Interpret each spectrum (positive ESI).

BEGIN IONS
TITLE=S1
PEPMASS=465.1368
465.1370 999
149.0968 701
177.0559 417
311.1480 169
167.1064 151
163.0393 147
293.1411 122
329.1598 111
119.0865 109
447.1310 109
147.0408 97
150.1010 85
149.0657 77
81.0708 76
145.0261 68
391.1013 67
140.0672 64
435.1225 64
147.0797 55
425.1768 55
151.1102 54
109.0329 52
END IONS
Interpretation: Ion C20H26NaO11+, likely [M+Na]+ of C20H26O11; structure open. This scan alone may not settle the call. RT 3.5 min.
Fragment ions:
- 81.0708 C6H9+
- 119.0865 C9H11+
- 145.0261 C7H6NaO2+
- 149.0968 C10H13O+
- 151.1102 C8H16NaO+
- 163.0393 C9H7O3+
- 167.1064 C10H15O2+
- 177.0559 C10H9O3+
- 329.1598 C16H25O7+
- 391.1013 C17H20NaO9+ (loss of C3H6O2)
- 465.1370 C20H26NaO11+ precursor

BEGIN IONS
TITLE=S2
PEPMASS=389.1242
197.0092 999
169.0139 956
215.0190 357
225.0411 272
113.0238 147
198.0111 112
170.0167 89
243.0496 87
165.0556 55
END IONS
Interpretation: Ion C20H21O8+, likely [M+H]+ of C20H20O8; structure open. RT 4.6 min.
Fragment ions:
- 113.0238 C5H5O3+
- 165.0556 C9H9O3+
- 169.0139 C7H5O5+
- 197.0092 C8H5O6+
- 215.0190 C8H7O7+
- 243.0496 C10H11O7+

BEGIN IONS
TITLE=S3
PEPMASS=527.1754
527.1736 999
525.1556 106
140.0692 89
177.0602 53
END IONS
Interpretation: Ion formula C22H32NaO13+; adduct and structure open. This scan alone may not settle the call. RT 3.4 min.

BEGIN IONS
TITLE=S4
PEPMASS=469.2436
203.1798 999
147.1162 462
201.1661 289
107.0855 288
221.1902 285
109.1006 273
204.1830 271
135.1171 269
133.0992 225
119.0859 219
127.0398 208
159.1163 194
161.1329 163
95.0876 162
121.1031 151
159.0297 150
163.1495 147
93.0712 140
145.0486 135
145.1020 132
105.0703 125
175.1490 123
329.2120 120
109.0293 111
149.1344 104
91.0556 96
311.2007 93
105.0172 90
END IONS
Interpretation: Ion formula C24H37O9+; adduct and structure open. This scan alone may not settle the call. RT 5.1 min.
Fragment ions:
- 105.0703 C8H9+
- 107.0855 C8H11+
- 109.0293 C6H5O2+
- 109.1006 C8H13+
- 119.0859 C9H11+
- 127.0398 C6H7O3+
- 135.1171 C10H15+
- 145.1020 C11H13+
- 147.1162 C11H15+
- 159.0297 C6H7O5+
- 159.1163 C12H15+
- 161.1329 C12H17+
- 163.1495 C12H19+
- 175.1490 C13H19+
- 203.1798 C15H23+
- 221.1902 C15H25O+
- 311.2007 C21H27O2+
- 329.2120 C21H29O3+

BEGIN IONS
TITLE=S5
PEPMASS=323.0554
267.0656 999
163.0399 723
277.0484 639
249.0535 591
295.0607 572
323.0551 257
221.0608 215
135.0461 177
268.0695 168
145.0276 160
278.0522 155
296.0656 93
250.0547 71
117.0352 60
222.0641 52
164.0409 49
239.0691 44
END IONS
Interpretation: Tentative composition C18H11O6+. This ion alone may not settle the call. RT 4.0 min.

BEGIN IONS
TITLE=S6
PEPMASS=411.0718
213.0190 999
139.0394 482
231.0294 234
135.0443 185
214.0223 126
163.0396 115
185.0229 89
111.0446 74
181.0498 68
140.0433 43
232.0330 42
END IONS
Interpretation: Tentative composition C21H15O9+. RT 4.0 min.
Fragment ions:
- 111.0446 C6H7O2+
- 135.0443 C8H7O2+
- 139.0394 C7H7O3+
- 163.0396 C9H7O3+
- 181.0498 C9H9O4+
- 231.0294 C12H7O5+

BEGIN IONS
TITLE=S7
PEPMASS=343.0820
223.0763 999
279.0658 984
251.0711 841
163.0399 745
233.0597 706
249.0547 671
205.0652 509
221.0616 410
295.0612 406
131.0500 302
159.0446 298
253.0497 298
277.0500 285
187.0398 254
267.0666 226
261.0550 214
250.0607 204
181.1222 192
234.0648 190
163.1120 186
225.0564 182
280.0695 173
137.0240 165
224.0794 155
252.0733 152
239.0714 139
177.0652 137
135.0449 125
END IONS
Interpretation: Ion C18H15O7+, likely [M+H]+ of C18H14O7; structure open. RT 4.2 min.
Fragment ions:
- 131.0500 C9H7O+
- 135.0449 C8H7O2+
- 137.0240 C7H5O3+
- 159.0446 C10H7O2+
- 163.0399 C9H7O3+
- 187.0398 C11H7O3+
- 205.0652 C15H9O+
- 223.0763 C15H11O2+
- 233.0597 C16H9O2+
- 239.0714 C15H11O3+
- 249.0547 C16H9O3+ (loss of C2H6O4)
- 251.0711 C16H11O3+ (loss of C2H4O4)
- 253.0497 C15H9O4+ (loss of C3H6O3)
- 261.0550 C17H9O3+ (loss of CH6O4)
- 267.0666 C16H11O4+ (loss of C2H4O3)
- 277.0500 C17H9O4+ (loss of CH6O3)
- 279.0658 C17H11O4+ (loss of CH2O2 + H2O)
- 295.0612 C17H11O5+ (loss of CH4O2)

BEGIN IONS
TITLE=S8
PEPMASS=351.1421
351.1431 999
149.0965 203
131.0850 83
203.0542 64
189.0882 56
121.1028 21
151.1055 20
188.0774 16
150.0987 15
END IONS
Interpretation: Tentative composition C16H24NaO7+. This scan alone may not settle the call. RT 3.5 min.
Fragment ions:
- 131.0850 C10H11+
- 149.0965 C10H13O+
- 189.0882 C10H14NaO2+
- 351.1431 C16H24NaO7+ precursor

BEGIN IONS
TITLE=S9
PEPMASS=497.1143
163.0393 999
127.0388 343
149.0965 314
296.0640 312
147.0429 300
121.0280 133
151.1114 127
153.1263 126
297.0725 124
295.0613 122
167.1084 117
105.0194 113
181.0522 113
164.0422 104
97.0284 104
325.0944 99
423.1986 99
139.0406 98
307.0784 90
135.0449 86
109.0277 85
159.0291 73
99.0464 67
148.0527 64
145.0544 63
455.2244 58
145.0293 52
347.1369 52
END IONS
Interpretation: Fragments with one fitting formula: 149.0965 C10H13O+, 97.0284 C5H5O2+. No confident formula. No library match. RT 4.8 min.

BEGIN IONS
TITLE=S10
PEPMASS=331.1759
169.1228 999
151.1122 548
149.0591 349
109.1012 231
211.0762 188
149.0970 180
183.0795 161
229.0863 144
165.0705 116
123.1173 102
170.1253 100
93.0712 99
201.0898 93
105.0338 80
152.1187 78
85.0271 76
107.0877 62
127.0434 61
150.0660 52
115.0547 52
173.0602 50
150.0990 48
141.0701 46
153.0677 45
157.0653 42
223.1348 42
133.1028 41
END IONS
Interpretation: Ion C16H27O7+, likely [M+H]+ of C16H26O7; structure open. RT 3.1 min.
Fragment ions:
- 105.0338 C7H5O+
- 109.1012 C8H13+
- 115.0547 C9H7+
- 123.1173 C9H15+
- 141.0701 C11H9+
- 149.0591 C9H9O2+
- 149.0970 C10H13O+
- 151.1122 C10H15O+
- 157.0653 C11H9O+
- 165.0705 C13H9+
- 169.1228 C10H17O2+
- 173.0602 C11H9O2+
- 229.0863 C14H13O3+
Candidates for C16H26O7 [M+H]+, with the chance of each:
- 0.25 Picrocrocin, CC1=C(C=O)C(C)(C)CC(OC2OC(CO)C(O)C(O)C2O)C1
- 0.16 Schizonepetoside A, CC(=COC1OC(CO)C(O)C(O)C1O)C1CCC(C)CC1=O
- 0.06 5-Hydroxyfenchone glucoside, CC12CC(OC3OC(CO)C(O)C(O)C3O)C(C1)C(C)(C)C2=O
- 0.05 CC12CC(OC3OC(CO)C(O)C(O)C3O)C(CC1=O)C2(C)C
- 0.48 other

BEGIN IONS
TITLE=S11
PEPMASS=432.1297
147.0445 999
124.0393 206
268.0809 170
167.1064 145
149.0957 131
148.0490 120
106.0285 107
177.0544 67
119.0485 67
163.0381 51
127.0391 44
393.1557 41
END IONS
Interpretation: Ion C21H22NO9+, likely [M+H]+ of C21H21NO9; structure open. RT 3.9 min.
Fragment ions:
- 106.0285 C6H4NO+
- 119.0485 C8H7O+
- 124.0393 C6H6NO2+
- 127.0391 C6H7O3+
- 147.0445 C9H7O2+
- 149.0957 C10H13O+
- 167.1064 C10H15O2+
- 177.0544 C10H9O3+
Candidates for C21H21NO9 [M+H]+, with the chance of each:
- 0.15 O=C(C=Cc1ccc(O)cc1)OC1OC(COC(=O)c2cccnc2)C(O)C(O)C1O (in silico)
- 0.04 O=C(C=Cc1ccc(O)cc1)OCC1OC(OC(=O)c2cccnc2)C(O)C(O)C1O (in silico)
- 0.81 other

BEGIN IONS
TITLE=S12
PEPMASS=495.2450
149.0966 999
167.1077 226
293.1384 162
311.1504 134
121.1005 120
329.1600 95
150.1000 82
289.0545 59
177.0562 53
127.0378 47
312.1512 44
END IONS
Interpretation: Fragments with one fitting formula: 167.1077 C10H15O2+, 149.0966 C10H13O+. No confident formula. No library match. RT 3.4 min.

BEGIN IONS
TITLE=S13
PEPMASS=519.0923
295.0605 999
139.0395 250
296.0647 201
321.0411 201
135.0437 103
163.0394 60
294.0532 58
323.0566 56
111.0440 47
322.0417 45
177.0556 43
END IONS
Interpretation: Ion C27H19O11+, likely [M+H]+ of C27H18O11; structure open. RT 4.6 min.
Fragment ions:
- 111.0440 C6H7O2+
- 135.0437 C8H7O2+
- 139.0395 C7H7O3+
- 163.0394 C9H7O3+
- 177.0556 C10H9O3+
- 295.0605 C17H11O5+
- 323.0566 C18H11O6+
Candidates, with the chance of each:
- 0.19 globoidnan B, O=C(OC(Cc1ccc(O)c(O)c1)C(=O)O)c1cc2cc(O)c(O)cc2c(-c2ccc(O)c(O)c2)c1C(=O)O as [M+H-H2O]+
- 0.07 O=C(OC(Cc1ccc(O)c(O)c1)C(=O)O)c1cc2cc(O)c(O)cc2c2oc(=O)c3cc(O)ccc3c12 as [M+H]+ (in silico)
- 0.74 other

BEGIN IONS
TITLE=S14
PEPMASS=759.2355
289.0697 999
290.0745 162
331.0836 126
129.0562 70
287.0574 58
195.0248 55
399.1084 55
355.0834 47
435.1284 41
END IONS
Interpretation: Ion C33H43O20+, likely [M+H]+ of C33H42O20; structure open. RT 3.6 min.

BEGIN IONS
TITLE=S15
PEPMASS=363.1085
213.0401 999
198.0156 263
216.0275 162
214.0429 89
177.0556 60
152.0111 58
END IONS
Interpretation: Tentatively COc1ccc(C2CC(=O)c3c(OC)c(O)c(OC)c(O)c3O2)cc1O or a related isomer (C18H18O8, [M+H]+). Likely class: Flavonoids. RT 4.9 min.
Fragment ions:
- 177.0556 C10H9O3+
- 198.0156 C8H6O6+•
- 213.0401 C9H9O6+
- 216.0275 C8H8O7+•
Candidates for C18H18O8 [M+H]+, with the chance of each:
- 0.08 COc1cc(C2CC(=O)c3c(O)c(OC)c(O)c(OC)c3O2)ccc1O (in silico)
- 0.05 COc1ccc(O)cc1C1CC(=O)c2c(O)c(OC)c(O)c(OC)c2O1
- 0.04 COc1ccc(C2CC(=O)c3c(OC)c(O)c(OC)c(O)c3O2)cc1O
- 0.83 other

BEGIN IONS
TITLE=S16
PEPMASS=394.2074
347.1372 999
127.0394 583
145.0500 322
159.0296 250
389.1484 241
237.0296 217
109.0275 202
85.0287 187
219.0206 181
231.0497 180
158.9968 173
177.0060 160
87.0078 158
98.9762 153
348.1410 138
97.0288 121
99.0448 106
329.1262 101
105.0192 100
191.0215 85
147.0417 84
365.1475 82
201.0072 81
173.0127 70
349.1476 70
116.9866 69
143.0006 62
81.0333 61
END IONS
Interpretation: Ion C17H32NO9+, likely [M+NH4]+ of C17H28O9; structure open. Much of the strong signal is not assigned to this ion. RT 4.8 min.

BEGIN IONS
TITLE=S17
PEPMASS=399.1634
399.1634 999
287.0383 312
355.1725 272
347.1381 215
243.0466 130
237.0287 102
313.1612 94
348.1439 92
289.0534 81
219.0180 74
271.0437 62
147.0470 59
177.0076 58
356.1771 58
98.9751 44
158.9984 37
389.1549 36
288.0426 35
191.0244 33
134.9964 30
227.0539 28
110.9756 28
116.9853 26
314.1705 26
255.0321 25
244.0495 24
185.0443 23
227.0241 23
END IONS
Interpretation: Ion C17H28NaO9+, likely [M+Na]+ of C17H28O9; structure open. RT 4.8 min.

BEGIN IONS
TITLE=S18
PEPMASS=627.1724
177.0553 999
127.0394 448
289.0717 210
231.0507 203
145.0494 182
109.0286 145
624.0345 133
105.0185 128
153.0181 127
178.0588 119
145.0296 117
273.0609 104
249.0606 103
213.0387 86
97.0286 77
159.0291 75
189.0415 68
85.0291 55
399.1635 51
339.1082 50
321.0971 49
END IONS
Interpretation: Tentative composition C31H31O14+. RT 4.8 min.
Fragment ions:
- 85.0291 C4H5O2+
- 97.0286 C5H5O2+
- 105.0185 C3H5O4+
- 109.0286 C6H5O2+
- 127.0394 C6H7O3+
- 145.0296 C9H5O2+
- 145.0494 C6H9O4+
- 153.0181 C7H5O4+
- 159.0291 C6H7O5+
- 177.0553 C10H9O3+
- 231.0507 C9H11O7+
- 249.0606 C9H13O8+
- 273.0609 C11H13O8+
- 289.0717 C15H13O6+
- 321.0971 C16H17O7+
- 339.1082 C16H19O8+
Candidates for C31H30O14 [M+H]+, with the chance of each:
- 0.08 COc1cc(C=CC(=O)OCC2OC(OC3C(=O)c4c(O)cc(O)cc4OC3c3ccc(O)cc3)C(O)C(O)C2O)ccc1O
- 0.07 COc1ccc(C=CC(=O)OCC2OC(Oc3cc(O)c4c(c3)OC(c3ccc(O)c(O)c3)CC4=O)C(O)C(O)C2O)cc1O
- 0.06 COc1cc(C=CC(=O)OCC2OC(Oc3cc(O)c4c(c3)OC(c3ccc(O)c(O)c3)CC4=O)C(O)C(O)C2O)ccc1O
- 0.03 COc1cc(C=CC(=O)OC2C(Oc3ccc(O)cc3C3CC(=O)c4c(O)cc(O)cc4O3)OC(CO)C(O)C2O)ccc1O
- 0.76 other

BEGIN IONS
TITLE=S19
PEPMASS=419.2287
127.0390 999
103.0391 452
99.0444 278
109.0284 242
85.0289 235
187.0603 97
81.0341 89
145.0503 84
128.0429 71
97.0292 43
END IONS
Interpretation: Tentative composition C20H35O9+. RT 5.0 min.
Fragment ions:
- 81.0341 C5H5O+
- 85.0289 C4H5O2+
- 97.0292 C5H5O2+
- 99.0444 C5H7O2+
- 103.0391 C4H7O3+
- 109.0284 C6H5O2+
- 127.0390 C6H7O3+
- 145.0503 C6H9O4+
- 187.0603 C8H11O5+
Candidates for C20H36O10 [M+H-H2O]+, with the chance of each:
- 0.24 CCCCCC(CC)OC1OC(COC(=O)CC(C)(O)CC(=O)O)C(O)C(O)C1O
- 0.76 other

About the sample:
Source given for the study: food metagenome
Acquired on: maXis
Study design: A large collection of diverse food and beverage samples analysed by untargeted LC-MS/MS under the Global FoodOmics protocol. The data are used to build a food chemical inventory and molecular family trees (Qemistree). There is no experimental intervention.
This injection: method: dilution 1x; material: chocolate mint
Study: GFOP - subsets - Qemistree
Tags: food, global foodomics
MassIVE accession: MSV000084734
